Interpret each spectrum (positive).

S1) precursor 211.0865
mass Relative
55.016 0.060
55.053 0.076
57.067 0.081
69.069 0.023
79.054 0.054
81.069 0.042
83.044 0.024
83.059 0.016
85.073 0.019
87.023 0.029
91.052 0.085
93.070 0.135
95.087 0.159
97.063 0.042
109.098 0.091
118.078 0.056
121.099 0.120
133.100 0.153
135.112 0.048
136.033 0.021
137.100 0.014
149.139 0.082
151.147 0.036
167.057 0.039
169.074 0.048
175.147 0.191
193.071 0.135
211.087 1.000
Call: Mass differences fit C2H2O to 169.074. Composition C13H11N2O+; not identified further. This scan alone may not settle the call. Retention time: 19.3 min.

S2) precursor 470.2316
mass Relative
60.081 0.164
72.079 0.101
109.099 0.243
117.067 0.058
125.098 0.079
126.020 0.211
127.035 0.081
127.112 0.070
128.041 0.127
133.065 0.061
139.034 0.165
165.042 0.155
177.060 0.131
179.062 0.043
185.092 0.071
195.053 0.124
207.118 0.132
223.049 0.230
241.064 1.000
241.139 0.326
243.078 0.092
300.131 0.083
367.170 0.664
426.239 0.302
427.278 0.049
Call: Mass differences fit CO2 to 426.239. Low-mass fragments fit 72.079 C4H10N+, 60.081 C3H10N+. No confident formula. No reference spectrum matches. Retention time: 19.4 min.

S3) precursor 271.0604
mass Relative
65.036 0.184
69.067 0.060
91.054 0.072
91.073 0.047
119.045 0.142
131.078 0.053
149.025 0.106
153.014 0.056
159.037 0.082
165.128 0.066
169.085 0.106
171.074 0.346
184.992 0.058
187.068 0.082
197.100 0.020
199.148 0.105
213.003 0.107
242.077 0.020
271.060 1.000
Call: Composition C15H11O5+; not identified further. This scan alone may not settle the call. Some main peaks are unassigned, so the spectrum may be mixed. Retention time: 19.5 min.

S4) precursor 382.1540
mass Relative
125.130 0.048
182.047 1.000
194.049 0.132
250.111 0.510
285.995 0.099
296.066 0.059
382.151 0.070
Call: Mass differences fit C5H8O4 to 250.111. Likely formula C16H23N5O4S ([M+H]+, ion C16H24N5O4S+). Estimated probability 0.71. Retention time: 19.6 min.
Chance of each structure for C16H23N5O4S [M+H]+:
CSc1nc(NCC=C(C)C)c2ncn(C3OC(CO)C(O)C3O)c2n1, p=0.18
C=C(C)CCNc1nc(SC)nc2c1ncn2C1OC(CO)C(O)C1O, p=0.14
CSc1nc(NC=CC(C)C)c2ncn(C3OC(CO)C(O)C3O)c2n1, p=0.03
something else, p=0.65

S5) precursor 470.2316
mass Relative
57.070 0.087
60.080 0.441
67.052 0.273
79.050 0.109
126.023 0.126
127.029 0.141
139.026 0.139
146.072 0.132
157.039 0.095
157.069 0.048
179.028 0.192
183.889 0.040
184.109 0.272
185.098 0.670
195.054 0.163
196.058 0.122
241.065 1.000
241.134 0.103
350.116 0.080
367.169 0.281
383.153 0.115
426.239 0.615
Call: Mass differences fit CO2 to 426.239. Low-mass fragments fit 60.080 C3H10N+, 57.070 C4H9+. No confident formula. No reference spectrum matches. Retention time: 19.8 min.

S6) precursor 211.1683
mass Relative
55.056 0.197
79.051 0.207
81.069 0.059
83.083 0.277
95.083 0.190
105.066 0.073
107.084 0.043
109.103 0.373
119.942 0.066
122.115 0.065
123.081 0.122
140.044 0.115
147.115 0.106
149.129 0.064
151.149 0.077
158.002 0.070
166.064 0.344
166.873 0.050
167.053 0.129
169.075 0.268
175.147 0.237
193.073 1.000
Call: Mass differences fit 2 H2O to 175.147. Composition C13H23O2+; not identified further. This scan alone may not settle the call. Retention time: 19.8 min.

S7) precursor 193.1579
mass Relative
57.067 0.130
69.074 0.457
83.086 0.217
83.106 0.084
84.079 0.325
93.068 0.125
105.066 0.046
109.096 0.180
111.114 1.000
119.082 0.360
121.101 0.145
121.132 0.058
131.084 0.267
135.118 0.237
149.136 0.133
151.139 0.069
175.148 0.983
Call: Mass differences fit H2O to 175.148. Low-mass fragments fit 135.118 C10H15+, 121.101 C9H13+, 83.086 C6H11+. No confident formula. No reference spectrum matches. Retention time: 20.0 min.

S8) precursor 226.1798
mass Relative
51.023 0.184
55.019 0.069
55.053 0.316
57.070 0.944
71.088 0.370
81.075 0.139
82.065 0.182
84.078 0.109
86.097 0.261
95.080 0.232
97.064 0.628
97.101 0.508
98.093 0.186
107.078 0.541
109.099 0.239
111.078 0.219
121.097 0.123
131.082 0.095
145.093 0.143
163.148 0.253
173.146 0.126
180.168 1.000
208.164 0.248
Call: Tentative composition C13H24NO2+. Estimated probability 0.70. Retention time: 20.1 min.

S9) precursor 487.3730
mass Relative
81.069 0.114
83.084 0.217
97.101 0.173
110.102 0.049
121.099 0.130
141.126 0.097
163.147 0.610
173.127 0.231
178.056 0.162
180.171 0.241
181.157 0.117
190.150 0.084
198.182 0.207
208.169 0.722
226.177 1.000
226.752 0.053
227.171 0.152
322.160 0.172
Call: Tentative composition C26H51N2O6+. Estimated probability 0.81. Retention time: 20.1 min.

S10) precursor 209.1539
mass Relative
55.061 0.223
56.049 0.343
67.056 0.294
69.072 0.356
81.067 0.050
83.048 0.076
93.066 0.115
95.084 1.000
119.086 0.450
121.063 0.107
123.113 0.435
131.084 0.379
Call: Tentative composition C13H21O2+. Estimated probability 0.83. Retention time: 20.1 min.
Chance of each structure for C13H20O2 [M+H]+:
CC1CC=C2C(C)(C)CC(=O)CC2(C)O1, p=0.17
CC(=O)C1OC1C1C(C)=CCCC1(C)C, p=0.03
something else, p=0.80

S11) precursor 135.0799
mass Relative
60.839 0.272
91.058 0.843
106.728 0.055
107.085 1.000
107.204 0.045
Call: Mass differences fit CO to 107.085. Likely formula C9H10O ([M+H]+, ion C9H11O+). Retention time: 20.2 min.

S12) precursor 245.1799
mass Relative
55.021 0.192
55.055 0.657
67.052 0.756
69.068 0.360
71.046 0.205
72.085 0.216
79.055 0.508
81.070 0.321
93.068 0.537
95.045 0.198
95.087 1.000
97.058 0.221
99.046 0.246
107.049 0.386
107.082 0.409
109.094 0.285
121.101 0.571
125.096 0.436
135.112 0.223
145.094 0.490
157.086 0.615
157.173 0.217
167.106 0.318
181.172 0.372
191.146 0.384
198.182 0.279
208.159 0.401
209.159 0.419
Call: Mass differences fit 2 H2O to 209.159, 3 H2O to 191.146. Low-mass fragments fit 95.087 C7H11+, 55.055 C4H7+. No confident formula. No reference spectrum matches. Retention time: 20.3 min.

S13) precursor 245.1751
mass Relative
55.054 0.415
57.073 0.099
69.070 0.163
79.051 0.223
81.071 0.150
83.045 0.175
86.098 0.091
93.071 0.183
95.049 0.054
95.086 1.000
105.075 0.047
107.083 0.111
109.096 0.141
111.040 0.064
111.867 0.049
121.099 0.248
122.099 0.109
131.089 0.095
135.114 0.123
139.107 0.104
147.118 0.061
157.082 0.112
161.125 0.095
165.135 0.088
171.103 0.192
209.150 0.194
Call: Likely formula C13H24O4 ([M+H]+, ion C13H25O4+). Estimated probability 0.78. Retention time: 20.4 min.

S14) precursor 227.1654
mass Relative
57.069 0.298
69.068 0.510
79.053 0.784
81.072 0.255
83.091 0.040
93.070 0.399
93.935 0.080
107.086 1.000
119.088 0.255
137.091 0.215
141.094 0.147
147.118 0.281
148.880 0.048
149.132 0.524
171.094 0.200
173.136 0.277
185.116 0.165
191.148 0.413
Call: Mass differences fit C3H6 to 185.116. Tentative composition C13H23O3+. Estimated probability 0.84. Retention time: 20.6 min.

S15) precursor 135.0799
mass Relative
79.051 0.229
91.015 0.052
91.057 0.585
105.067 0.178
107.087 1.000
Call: Composition C9H11O+; not identified further. This scan alone may not settle the call. Retention time: 20.6 min.

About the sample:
Organism: Streptomyces sp.
Mass spectrometer: 6530A Q-TOF LC/MS
Latitude and longitude as deposited: 26.59 N, 102.03 W
Data set: Mexican Actinobacterial Isolates
Tags: Streptomyces, Nocardia, Natural products
MassIVE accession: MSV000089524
